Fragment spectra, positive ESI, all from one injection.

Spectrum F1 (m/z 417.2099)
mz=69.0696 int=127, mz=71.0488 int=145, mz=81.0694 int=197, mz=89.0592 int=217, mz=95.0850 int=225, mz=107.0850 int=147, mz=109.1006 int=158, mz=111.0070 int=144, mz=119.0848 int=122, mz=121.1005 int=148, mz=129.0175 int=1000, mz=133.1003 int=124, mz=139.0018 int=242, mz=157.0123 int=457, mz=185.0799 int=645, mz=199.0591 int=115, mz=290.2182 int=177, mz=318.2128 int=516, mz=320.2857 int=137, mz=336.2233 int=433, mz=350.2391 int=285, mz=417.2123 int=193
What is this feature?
Tentative composition C20H33O9+. Retention time: 9.9 min.
Peaks:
- 69.0696 C5H9+
- 71.0488 C4H7O+
- 81.0694 C6H9+
- 89.0592 C4H9O2+
- 95.0850 C7H11+
- 107.0850 C8H11+
- 109.1006 C8H13+
- 111.0070 C5H3O3+
- 119.0848 C9H11+
- 129.0175 C5H5O4+
- 133.1003 C10H13+
- 157.0123 C6H5O5+
- 185.0799 C9H13O4+
- 199.0591 C9H11O5+
- 417.2123 C20H33O9+ precursor

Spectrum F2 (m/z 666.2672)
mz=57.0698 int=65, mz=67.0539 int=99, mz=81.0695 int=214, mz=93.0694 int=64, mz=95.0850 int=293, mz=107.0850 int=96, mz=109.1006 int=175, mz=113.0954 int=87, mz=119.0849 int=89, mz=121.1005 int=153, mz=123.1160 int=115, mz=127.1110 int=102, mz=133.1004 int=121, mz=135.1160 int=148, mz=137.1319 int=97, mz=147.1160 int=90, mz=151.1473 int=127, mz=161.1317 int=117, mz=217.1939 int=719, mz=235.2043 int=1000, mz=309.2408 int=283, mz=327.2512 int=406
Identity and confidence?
Small ions: 161.1317 C12H17+, 151.1473 C11H19+, 147.1160 C11H15+, 137.1319 C10H17+, 135.1160 C10H15+, 133.1004 C10H13+, 127.1110 C8H15O+, 123.1160 C9H15+, 119.0849 C9H11+, 113.0954 C7H13O+, 109.1006 C8H13+, 107.0850 C8H11+, 95.0850 C7H11+, 93.0694 C7H9+, 81.0695 C6H9+, 67.0539 C5H7+, 57.0698 C4H9+. Tentative formulas, best first: C27H44N3O16+, score 0.16; C39H40NO9+, score 0.10. Retention time: 9.9 min.

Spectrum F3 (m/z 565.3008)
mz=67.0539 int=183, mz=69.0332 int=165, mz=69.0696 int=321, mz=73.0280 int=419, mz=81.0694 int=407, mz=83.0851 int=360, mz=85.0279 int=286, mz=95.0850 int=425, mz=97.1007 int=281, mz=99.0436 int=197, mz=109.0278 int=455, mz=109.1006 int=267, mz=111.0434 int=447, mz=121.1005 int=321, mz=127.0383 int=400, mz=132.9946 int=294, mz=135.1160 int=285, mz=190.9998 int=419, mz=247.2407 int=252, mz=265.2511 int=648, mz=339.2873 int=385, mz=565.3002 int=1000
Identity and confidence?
Tentative composition C27H49O10S+. This ion alone may not settle the call. Retention time: 9.9 min.
Peaks:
- 67.0539 C5H7+
- 69.0332 C4H5O+
- 69.0696 C5H9+
- 73.0280 C3H5O2+
- 81.0694 C6H9+
- 83.0851 C6H11+
- 85.0279 C4H5O2+
- 95.0850 C7H11+
- 97.1007 C7H13+
- 99.0436 C5H7O2+
- 109.0278 C6H5O2+
- 109.1006 C8H13+
- 111.0434 C6H7O2+
- 127.0383 C6H7O3+
- 132.9946 C4H5O3S+
- 135.1160 C10H15+
- 190.9998 C6H7O5S+
- 247.2407 C18H31+
- 265.2511 C18H33O+
- 339.2873 C21H39O3+
- 565.3002 C27H49O10S+ precursor

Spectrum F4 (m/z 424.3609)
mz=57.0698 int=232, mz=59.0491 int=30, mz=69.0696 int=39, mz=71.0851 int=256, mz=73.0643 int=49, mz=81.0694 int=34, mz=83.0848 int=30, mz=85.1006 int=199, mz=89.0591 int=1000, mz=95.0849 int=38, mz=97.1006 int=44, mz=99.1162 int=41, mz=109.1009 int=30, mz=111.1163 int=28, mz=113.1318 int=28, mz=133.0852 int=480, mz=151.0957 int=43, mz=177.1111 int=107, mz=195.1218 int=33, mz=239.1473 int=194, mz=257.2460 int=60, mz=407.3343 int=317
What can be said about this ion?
[M+NH4]+ of C22H46O6; a weak lead is Laureth-5, CCCCCCCCCCCCOCCOCCOCCOCCOCCO or something close to it. Class: Organooxygen compounds. Retention time: 9.9 min.
Candidates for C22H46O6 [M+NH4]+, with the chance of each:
- Laureth-5, CCCCCCCCCCCCOCCOCCOCCOCCOCCO: 69%
- CCCCCC(C)CCCCCOCCOCCOCCOCCOCCO: 7%
- CCCCCCCCC(C)CCOCCOCCOCCOCCOCCO: 6%
- CCCCCCC(C)CCCCOCCOCCOCCOCCOCCO: 3%
- not listed: 15%
Peaks:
- 57.0698 C4H9+
- 71.0851 C5H11+
- 73.0643 C4H9O+
- 85.1006 C6H13+
- 97.1006 C7H13+
- 99.1162 C7H15+
- 151.0957 C6H15O4+
- 239.1473 C10H23O6+ loss of C12H27N
- 407.3343 C22H47O6+ loss of NH3

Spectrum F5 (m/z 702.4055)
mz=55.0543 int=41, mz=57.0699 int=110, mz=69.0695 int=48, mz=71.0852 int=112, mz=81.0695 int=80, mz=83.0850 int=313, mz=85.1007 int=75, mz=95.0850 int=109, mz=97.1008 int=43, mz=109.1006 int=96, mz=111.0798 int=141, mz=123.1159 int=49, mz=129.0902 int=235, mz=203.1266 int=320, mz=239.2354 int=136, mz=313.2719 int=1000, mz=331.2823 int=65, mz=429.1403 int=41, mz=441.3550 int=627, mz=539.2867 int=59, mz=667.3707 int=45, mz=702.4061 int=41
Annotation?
A weak lead: SQDG 23:0;O, C32H60O13S, [M+NH4]+. Retention time: 10.0 min.
Peaks:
- 55.0543 C4H7+
- 57.0699 C4H9+
- 69.0695 C5H9+
- 71.0852 C5H11+
- 81.0695 C6H9+
- 83.0850 C6H11+
- 85.1007 C6H13+
- 95.0850 C7H11+
- 97.1008 C7H13+
- 109.1006 C8H13+
- 111.0798 C7H11O+
- 123.1159 C9H15+
- 129.0902 C7H13O2+
- 203.1266 C10H19O4+
- 239.2354 C16H31O+
- 313.2719 C19H37O3+
- 331.2823 C19H39O4+
- 429.1403 C16H29O11S+
- 441.3550 C26H49O5+
- 539.2867 C25H47O10S+ loss of C7H17NO3
- 702.4061 C32H64NO13S+ precursor

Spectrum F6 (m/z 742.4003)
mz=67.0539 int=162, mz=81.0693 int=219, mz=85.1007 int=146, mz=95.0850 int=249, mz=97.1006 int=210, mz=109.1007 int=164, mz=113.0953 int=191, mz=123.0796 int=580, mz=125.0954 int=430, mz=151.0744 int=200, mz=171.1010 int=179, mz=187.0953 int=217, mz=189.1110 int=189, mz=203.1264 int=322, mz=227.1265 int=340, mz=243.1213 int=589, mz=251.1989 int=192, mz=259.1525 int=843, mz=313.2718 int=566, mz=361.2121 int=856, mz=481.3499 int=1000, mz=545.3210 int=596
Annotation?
Small ions: 171.1010 C9H15O3+, 151.0744 C9H11O2+, 125.0954 C8H13O+, 123.0796 C8H11O+, 113.0953 C7H13O+, 109.1007 C8H13+, 97.1006 C7H13+, 95.0850 C7H11+, 85.1007 C6H13+, 81.0693 C6H9+, 67.0539 C5H7+. Retention time: 10.1 min.

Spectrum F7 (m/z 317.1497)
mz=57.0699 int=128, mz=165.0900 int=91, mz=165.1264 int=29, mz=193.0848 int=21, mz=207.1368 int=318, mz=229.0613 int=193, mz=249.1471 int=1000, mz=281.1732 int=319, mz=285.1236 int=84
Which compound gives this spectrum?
Tentative composition C17H26KO3+. This ion alone may not settle the call. Retention time: 10.2 min.
Peaks:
- 57.0699 C4H9+
- 165.0900 C10H13O2+ loss of C7H13KO
- 207.1368 C13H19O2+ loss of C4H7KO
- 229.0613 C12H14KO2+ loss of C5H12O
- 249.1471 C15H21O3+ loss of C2H5K
- 285.1236 C16H22KO2+ loss of CH4O

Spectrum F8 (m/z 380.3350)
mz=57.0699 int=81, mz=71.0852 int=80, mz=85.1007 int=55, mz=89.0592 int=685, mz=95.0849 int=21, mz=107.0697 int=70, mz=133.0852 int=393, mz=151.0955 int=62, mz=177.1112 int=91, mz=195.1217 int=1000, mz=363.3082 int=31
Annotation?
[M+NH4]+ of C20H42O5; a weak lead is 3,6,9,12-Tetraoxatetracosan-1-ol, CCCCCCCCCCCCOCCOCCOCCOCCO or something close to it. Class: Organooxygen compounds. Retention time: 10.3 min.
Candidates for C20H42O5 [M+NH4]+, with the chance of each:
- 3,6,9,12-Tetraoxatetracosan-1-ol, CCCCCCCCCCCCOCCOCCOCCOCCO: 69%
- 2-[2-[2-(2-dodecan-2-yloxyethoxy)ethoxy]ethoxy]ethanol, CCCCCCCCCCC(C)OCCOCCOCCOCCO: 9%
- 2-[2-[2-(2-dodecan-3-yloxyethoxy)ethoxy]ethoxy]ethanol, CCCCCCCCCC(CC)OCCOCCOCCOCCO: 6%
- not listed: 16%
Peaks:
- 57.0699 C4H9+
- 71.0852 C5H11+
- 85.1007 C6H13+
- 107.0697 C4H11O3+
- 151.0955 C6H15O4+
- 195.1217 C8H19O5+ loss of C12H27N

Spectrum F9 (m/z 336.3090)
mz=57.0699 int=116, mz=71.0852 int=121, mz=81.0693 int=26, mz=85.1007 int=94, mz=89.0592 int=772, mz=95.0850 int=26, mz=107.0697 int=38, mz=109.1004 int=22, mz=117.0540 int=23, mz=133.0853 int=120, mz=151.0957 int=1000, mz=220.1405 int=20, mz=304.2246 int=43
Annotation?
[M+NH4]+ of C18H38O4; a weak lead is Triethylene Glycol Monododecyl Ether, CCCCCCCCCCCCOCCOCCOCCO or something close to it. Class: Organooxygen compounds. Retention time: 10.3 min.
Candidates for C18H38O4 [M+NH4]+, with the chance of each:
- Triethylene Glycol Monododecyl Ether, CCCCCCCCCCCCOCCOCCOCCO: 70%
- 2-[2-[2-(10-methylundecoxy)ethoxy]ethoxy]ethanol, CC(C)CCCCCCCCCOCCOCCOCCO: 6%
- 2-[2-[2-(3-methylundecoxy)ethoxy]ethoxy]ethanol, CCCCCCCCC(C)CCOCCOCCOCCO: 5%
- 2-[2-[2-(9-methylundecoxy)ethoxy]ethoxy]ethanol, CCC(C)CCCCCCCCOCCOCCOCCO: 4%
- 2-[2-[2-(5-methylundecoxy)ethoxy]ethoxy]ethanol, CCCCCCC(C)CCCCOCCOCCOCCO: 3%
- not listed: 12%
Peaks:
- 57.0699 C4H9+
- 71.0852 C5H11+
- 85.1007 C6H13+
- 151.0957 C6H15O4+ loss of C12H27N

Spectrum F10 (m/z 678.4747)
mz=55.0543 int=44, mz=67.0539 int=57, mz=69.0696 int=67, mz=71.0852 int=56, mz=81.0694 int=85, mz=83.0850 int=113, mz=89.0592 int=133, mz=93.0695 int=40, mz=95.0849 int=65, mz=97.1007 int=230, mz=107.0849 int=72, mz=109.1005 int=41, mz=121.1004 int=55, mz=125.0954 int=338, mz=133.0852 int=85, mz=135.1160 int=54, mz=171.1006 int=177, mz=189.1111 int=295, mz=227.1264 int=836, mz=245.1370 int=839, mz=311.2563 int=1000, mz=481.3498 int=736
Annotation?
[M+NH4]+ of C35H64O11; a weak lead is CC(C)CCCCCCc1ccc(OCCOCCOCCOCCOCCOCCOCCOCCOCCOCCO)cc1 or something close to it. This scan alone may not settle the call. Retention time: 10.4 min.
Candidates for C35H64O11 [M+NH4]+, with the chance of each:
- CCCCCCCCCc1ccc(OCCOCCOCCOCCOCCOCCOCCOCCOCCOCCO)cc1: 26%
- CCCCCCC(C)(C)c1ccc(OCCOCCOCCOCCOCCOCCOCCOCCOCCOCCO)cc1: 12%
- CC(C)C(C)CC(C)(C)c1ccc(OCCOCCOCCOCCOCCOCCOCCOCCOCCOCCO)cc1: 6%
- CC(C)CCCCCCc1ccc(OCCOCCOCCOCCOCCOCCOCCOCCOCCOCCO)cc1: 3%
- not listed: 53%
Peaks:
- 55.0543 C4H7+
- 67.0539 C5H7+
- 69.0696 C5H9+
- 71.0852 C5H11+
- 81.0694 C6H9+
- 83.0850 C6H11+
- 89.0592 C4H9O2+
- 93.0695 C7H9+
- 95.0849 C7H11+
- 97.1007 C7H13+
- 107.0849 C8H11+
- 109.1005 C8H13+
- 125.0954 C8H13O+
- 133.0852 C6H13O3+
- 135.1160 C10H15+
- 171.1006 C9H15O3+
- 189.1111 C9H17O4+
- 227.1264 C12H19O4+
- 245.1370 C12H21O5+
- 311.2563 C19H35O3+

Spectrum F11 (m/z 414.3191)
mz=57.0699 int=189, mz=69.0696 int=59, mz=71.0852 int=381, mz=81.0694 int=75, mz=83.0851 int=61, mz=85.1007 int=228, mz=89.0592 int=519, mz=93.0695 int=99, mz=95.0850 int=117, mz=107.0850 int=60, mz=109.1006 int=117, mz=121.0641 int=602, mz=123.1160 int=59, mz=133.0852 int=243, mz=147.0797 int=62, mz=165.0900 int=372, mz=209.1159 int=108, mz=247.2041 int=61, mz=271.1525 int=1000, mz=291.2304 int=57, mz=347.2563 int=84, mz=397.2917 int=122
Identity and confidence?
[M+NH4]+ of C23H40O5; a weak lead is nonoxynol 4, CCCCCCCCCc1ccc(OCCOCCOCCOCCO)cc1 or something close to it. Retention time: 10.5 min.
Candidates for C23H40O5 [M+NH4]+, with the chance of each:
- CCCCCCC(C)(C)c1ccc(OCCOCCOCCOCCO)cc1: 30%
- nonoxynol 4, CCCCCCCCCc1ccc(OCCOCCOCCOCCO)cc1: 19%
- not listed: 51%
Peaks:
- 57.0699 C4H9+
- 69.0696 C5H9+
- 71.0852 C5H11+
- 81.0694 C6H9+
- 83.0851 C6H11+
- 85.1007 C6H13+
- 93.0695 C7H9+
- 95.0850 C7H11+
- 107.0850 C8H11+
- 109.1006 C8H13+
- 121.0641 C8H9O+
- 123.1160 C9H15+
- 147.0797 C10H11O+
- 165.0900 C10H13O2+
- 209.1159 C12H17O3+
- 271.1525 C14H23O5+ loss of C9H21N
- 347.2563 C22H35O3+ loss of CH9NO2
- 397.2917 C23H41O5+ loss of NH3

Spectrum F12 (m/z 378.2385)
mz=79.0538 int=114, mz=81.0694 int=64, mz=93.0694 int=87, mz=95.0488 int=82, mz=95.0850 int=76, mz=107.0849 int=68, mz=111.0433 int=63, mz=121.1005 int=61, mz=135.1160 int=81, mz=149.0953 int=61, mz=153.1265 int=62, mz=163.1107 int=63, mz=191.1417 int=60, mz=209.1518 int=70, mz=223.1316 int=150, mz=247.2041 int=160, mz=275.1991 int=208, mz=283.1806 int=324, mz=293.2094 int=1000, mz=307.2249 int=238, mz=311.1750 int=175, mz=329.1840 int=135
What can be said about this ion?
Tentative formulas, best first: C18H37NO5P+, score 0.61. The first would be C18H36NO5P as [M+H]+. Under C18H37NO5P+: fragment formulas: 311.1750 C17H28O3P+, 275.1991 C18H27O2+, 247.2041 C17H27O+, 209.1518 C13H21O2+, 191.1417 C13H19O+, 163.1107 C11H15O+, 153.1265 C10H17O+, 149.0953 C10H13O+, 135.1160 C10H15+, 111.0433 C6H7O2+, 107.0849 C8H11+, 95.0850 C7H11+, 95.0488 C6H7O+, 93.0694 C7H9+, 81.0694 C6H9+, 79.0538 C6H7+. Retention time: 10.5 min.

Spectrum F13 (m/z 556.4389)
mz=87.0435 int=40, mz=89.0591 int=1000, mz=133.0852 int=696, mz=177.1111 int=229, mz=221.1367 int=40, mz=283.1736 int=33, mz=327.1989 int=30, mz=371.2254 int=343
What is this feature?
Likely Octaethylene glycol monododecyl ether, CCCCCCCCCCCCOCCOCCOCCOCCOCCOCCOCCOCCO or a close isomer (C28H58O9, [M+NH4]+). Class: Organooxygen compounds. Retention time: 10.5 min.
Candidates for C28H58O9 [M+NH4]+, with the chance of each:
- Octaethylene glycol monododecyl ether, CCCCCCCCCCCCOCCOCCOCCOCCOCCOCCOCCOCCO: 74%
- not listed: 26%
Peaks:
- 89.0591 C4H9O2+
- 133.0852 C6H13O3+
- 177.1111 C8H17O4+
- 221.1367 C10H21O5+
- 371.2254 C16H35O9+ loss of C12H27N

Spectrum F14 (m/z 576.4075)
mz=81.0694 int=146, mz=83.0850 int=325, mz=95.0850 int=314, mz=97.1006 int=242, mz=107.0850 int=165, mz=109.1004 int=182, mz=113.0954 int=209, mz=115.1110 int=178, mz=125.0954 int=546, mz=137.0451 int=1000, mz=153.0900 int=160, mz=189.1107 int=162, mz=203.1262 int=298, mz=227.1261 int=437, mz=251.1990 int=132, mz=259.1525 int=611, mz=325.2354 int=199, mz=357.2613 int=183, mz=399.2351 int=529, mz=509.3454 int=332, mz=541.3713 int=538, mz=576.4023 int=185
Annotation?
Tentative composition C30H58NO9+. The call may need more than this one scan. Retention time: 10.5 min.
Candidates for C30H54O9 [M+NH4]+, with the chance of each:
- Anapoe-X-114, CC(C)(C)CC(C)(C)c1ccc(OCCOCCOCCOCCOCCOCCOCCOCCO)cc1: 26%
- CCCCCCCCc1ccc(OCCOCCOCCOCCOCCOCCOCCOCCO)cc1: 5%
- not listed: 69%
Peaks:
- 81.0694 C6H9+
- 83.0850 C6H11+
- 95.0850 C7H11+
- 97.1006 C7H13+
- 107.0850 C8H11+
- 109.1004 C8H13+
- 113.0954 C7H13O+
- 115.1110 C7H15O+
- 125.0954 C8H13O+
- 153.0900 C9H13O2+
- 189.1107 C9H17O4+
- 203.1262 C10H19O4+
- 227.1261 C12H19O4+
- 251.1990 C16H27O2+
- 259.1525 C13H23O5+
- 325.2354 C19H33O4+
- 357.2613 C20H37O5+
- 509.3454 C29H49O7+ loss of CH9NO2
- 541.3713 C30H53O8+ loss of H2O + NH3
- 576.4023 C30H58NO9+ precursor

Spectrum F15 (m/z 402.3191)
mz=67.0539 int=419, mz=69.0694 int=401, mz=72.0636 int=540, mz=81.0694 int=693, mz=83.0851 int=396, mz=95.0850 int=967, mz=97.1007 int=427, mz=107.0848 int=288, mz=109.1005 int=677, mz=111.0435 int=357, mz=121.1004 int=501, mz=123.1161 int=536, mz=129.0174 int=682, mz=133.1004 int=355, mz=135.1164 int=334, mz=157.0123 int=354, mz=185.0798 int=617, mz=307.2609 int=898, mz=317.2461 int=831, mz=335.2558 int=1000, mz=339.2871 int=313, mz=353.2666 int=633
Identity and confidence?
Ion C22H44NO5+, likely [M+NH4]+ of C22H40O5; structure open. Retention time: 10.5 min.
Peaks:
- 67.0539 C5H7+
- 69.0694 C5H9+
- 81.0694 C6H9+
- 83.0851 C6H11+
- 95.0850 C7H11+
- 97.1007 C7H13+
- 107.0848 C8H11+
- 109.1005 C8H13+
- 111.0435 C6H7O2+
- 123.1161 C9H15+
- 129.0174 C5H5O4+
- 133.1004 C10H13+
- 135.1164 C10H15+
- 185.0798 C9H13O4+
- 307.2609 C20H35O2+ loss of C2H9NO3
- 317.2461 C21H33O2+ loss of CH11NO3
- 335.2558 C21H35O3+ loss of CH9NO2
- 339.2871 C21H39O3+ loss of CH5NO2
- 353.2666 C21H37O4+ loss of CH7NO

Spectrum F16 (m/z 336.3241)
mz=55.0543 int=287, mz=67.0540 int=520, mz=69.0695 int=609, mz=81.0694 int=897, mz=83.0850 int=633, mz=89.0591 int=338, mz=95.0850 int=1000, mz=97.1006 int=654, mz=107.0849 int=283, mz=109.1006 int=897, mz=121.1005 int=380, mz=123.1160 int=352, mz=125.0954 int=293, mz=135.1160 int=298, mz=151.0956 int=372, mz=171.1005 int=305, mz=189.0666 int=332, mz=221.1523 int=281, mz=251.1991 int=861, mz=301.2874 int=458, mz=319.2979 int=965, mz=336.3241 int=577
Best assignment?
A weak lead: FA 22:2 amide, C22H41NO, [M+H]+. Retention time: 10.6 min.
Peaks:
- 55.0543 C4H7+
- 67.0540 C5H7+
- 69.0695 C5H9+
- 81.0694 C6H9+
- 83.0850 C6H11+
- 95.0850 C7H11+
- 97.1006 C7H13+
- 107.0849 C8H11+
- 109.1006 C8H13+
- 123.1160 C9H15+
- 125.0954 C8H13O+
- 135.1160 C10H15+
- 301.2874 C22H37+ loss of H2O + NH3
- 319.2979 C22H39O+ loss of NH3
- 336.3241 C22H42NO+ precursor

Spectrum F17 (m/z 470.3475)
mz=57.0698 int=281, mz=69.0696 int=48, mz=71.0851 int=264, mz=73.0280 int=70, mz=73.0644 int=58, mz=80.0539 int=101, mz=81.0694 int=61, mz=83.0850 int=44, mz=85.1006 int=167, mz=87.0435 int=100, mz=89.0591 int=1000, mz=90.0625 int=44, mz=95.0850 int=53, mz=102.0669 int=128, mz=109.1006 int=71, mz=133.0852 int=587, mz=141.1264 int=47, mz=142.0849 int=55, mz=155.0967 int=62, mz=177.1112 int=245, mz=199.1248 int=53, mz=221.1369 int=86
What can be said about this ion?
Small ions: 133.0852 C6H13O3+, 109.1006 C8H13+, 95.0850 C7H11+, 89.0591 C4H9O2+, 87.0435 C4H7O2+, 85.1006 C6H13+, 81.0694 C6H9+, 73.0644 C4H9O+, 73.0280 C3H5O2+, 71.0851 C5H11+, 57.0698 C4H9+. Commonly read as 133.0852 (polyethylene glycol unit), 89.0591 (polyethylene glycol unit), though other structures fit. Retention time: 10.7 min.

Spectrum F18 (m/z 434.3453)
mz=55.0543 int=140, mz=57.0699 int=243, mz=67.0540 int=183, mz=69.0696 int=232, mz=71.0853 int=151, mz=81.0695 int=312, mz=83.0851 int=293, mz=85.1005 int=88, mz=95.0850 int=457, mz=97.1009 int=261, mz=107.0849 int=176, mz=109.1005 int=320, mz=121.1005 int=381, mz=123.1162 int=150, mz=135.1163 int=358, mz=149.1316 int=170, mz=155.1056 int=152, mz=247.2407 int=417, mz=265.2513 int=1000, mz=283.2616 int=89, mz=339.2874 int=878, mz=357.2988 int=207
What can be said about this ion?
Ion C23H48NO6+, likely [M+NH4]+ of C23H44O6; structure open. Retention time: 10.7 min.
Peaks:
- 55.0543 C4H7+
- 57.0699 C4H9+
- 67.0540 C5H7+
- 69.0696 C5H9+
- 71.0853 C5H11+
- 81.0695 C6H9+
- 83.0851 C6H11+
- 85.1005 C6H13+
- 95.0850 C7H11+
- 97.1009 C7H13+
- 107.0849 C8H11+
- 109.1005 C8H13+
- 123.1162 C9H15+
- 135.1163 C10H15+
- 149.1316 C11H17+
- 155.1056 C9H15O2+
- 283.2616 C18H35O2+ loss of C5H13NO4
- 339.2874 C21H39O3+ loss of C2H9NO3
- 357.2988 C21H41O4+ loss of C2H7NO2

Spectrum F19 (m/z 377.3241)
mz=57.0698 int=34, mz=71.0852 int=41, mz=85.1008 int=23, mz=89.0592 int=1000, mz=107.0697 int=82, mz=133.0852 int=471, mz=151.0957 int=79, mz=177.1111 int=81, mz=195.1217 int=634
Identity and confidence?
[M+H]+ of C21H44O5; a weak lead is 2-[2-[2-(2-tridecoxyethoxy)ethoxy]ethoxy]ethanol, CCCCCCCCCCCCCOCCOCCOCCOCCO or something close to it. Class: Organooxygen compounds. Retention time: 10.9 min.
Candidates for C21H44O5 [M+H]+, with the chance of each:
- 2-[2-[2-(2-tridecoxyethoxy)ethoxy]ethoxy]ethanol, CCCCCCCCCCCCCOCCOCCOCCOCCO: 57%
- not listed: 43%
Peaks:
- 71.0852 C5H11+
- 107.0697 C4H11O3+
- 151.0957 C6H15O4+
- 195.1217 C8H19O5+ loss of C13H26

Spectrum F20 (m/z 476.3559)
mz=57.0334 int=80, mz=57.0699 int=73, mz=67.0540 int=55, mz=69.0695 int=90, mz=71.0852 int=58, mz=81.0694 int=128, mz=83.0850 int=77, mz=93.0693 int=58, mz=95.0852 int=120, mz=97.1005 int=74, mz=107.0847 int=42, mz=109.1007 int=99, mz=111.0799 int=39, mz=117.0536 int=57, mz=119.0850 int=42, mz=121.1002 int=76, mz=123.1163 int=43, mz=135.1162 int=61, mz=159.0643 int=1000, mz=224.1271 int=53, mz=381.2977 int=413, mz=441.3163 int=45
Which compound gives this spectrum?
Tentative composition C25H50NO7+. Retention time: 10.9 min.
Peaks:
- 57.0334 C3H5O+
- 57.0699 C4H9+
- 67.0540 C5H7+
- 69.0695 C5H9+
- 71.0852 C5H11+
- 81.0694 C6H9+
- 83.0850 C6H11+
- 93.0693 C7H9+
- 95.0852 C7H11+
- 97.1005 C7H13+
- 107.0847 C8H11+
- 109.1007 C8H13+
- 117.0536 C5H9O3+
- 119.0850 C9H11+
- 123.1163 C9H15+
- 135.1162 C10H15+
- 159.0643 C7H11O4+
- 224.1271 C12H18NO3+
- 381.2977 C23H41O4+ loss of C2H9NO3

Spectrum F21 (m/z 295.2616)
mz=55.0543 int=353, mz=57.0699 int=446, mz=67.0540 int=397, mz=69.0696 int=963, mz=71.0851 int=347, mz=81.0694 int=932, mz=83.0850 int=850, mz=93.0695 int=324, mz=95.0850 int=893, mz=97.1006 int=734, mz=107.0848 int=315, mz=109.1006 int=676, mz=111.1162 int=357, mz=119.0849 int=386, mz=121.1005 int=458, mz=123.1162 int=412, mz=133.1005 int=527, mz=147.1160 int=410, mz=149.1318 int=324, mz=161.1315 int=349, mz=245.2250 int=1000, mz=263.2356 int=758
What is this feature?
A weak lead: FA 18:1;O methyl ester, C19H36O3, [M+H-H2O]+. Retention time: 10.9 min.
Peaks:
- 55.0543 C4H7+
- 57.0699 C4H9+
- 67.0540 C5H7+
- 69.0696 C5H9+
- 71.0851 C5H11+
- 81.0694 C6H9+
- 83.0850 C6H11+
- 93.0695 C7H9+
- 95.0850 C7H11+
- 97.1006 C7H13+ loss of C12H22O2
- 107.0848 C8H11+ loss of C11H24O2
- 109.1006 C8H13+ loss of C11H22O2
- 111.1162 C8H15+ loss of C11H20O2
- 119.0849 C9H11+ loss of C10H24O2
- 123.1162 C9H15+ loss of C10H20O2
- 133.1005 C10H13+ loss of C9H22O2
- 147.1160 C11H15+ loss of C8H20O2
- 149.1318 C11H17+ loss of C8H18O2
- 161.1315 C12H17+ loss of C7H18O2
- 245.2250 C18H29+ loss of CH6O2
- 263.2356 C18H31O+ loss of CH4O

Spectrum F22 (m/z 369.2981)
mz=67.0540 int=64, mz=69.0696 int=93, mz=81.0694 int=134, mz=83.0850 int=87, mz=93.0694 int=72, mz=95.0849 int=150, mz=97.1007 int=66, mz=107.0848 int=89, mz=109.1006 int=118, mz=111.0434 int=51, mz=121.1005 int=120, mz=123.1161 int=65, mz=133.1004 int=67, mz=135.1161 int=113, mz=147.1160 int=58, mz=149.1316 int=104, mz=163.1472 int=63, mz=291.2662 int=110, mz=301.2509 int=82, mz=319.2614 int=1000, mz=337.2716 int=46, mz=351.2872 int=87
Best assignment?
Ion C22H41O4+, likely [M+H]+ of C22H40O4; structure open. Class: Fatty Acyls. Retention time: 11.0 min.
Peaks:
- 67.0540 C5H7+
- 69.0696 C5H9+
- 81.0694 C6H9+
- 83.0850 C6H11+
- 93.0694 C7H9+
- 95.0849 C7H11+
- 97.1007 C7H13+
- 107.0848 C8H11+
- 109.1006 C8H13+
- 111.0434 C6H7O2+
- 123.1161 C9H15+
- 133.1004 C10H13+
- 135.1161 C10H15+
- 147.1160 C11H15+
- 149.1316 C11H17+
- 163.1472 C12H19+
- 291.2662 C20H35O+ loss of C2H6O3
- 301.2509 C21H33O+ loss of CH8O3
- 319.2614 C21H35O2+ loss of CH6O2
- 337.2716 C21H37O3+ loss of CH4O
- 351.2872 C22H39O3+ loss of H2O

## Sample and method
Listed for the study as a whole: environmental samples, Synechococcus
Acquired on: Q Exactive Plus
Preparation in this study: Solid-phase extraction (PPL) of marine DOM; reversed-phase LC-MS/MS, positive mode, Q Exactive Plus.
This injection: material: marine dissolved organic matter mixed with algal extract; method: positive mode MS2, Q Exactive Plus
Dataset: DOM Inter-Laboratory-LCMS-2021-Lab030
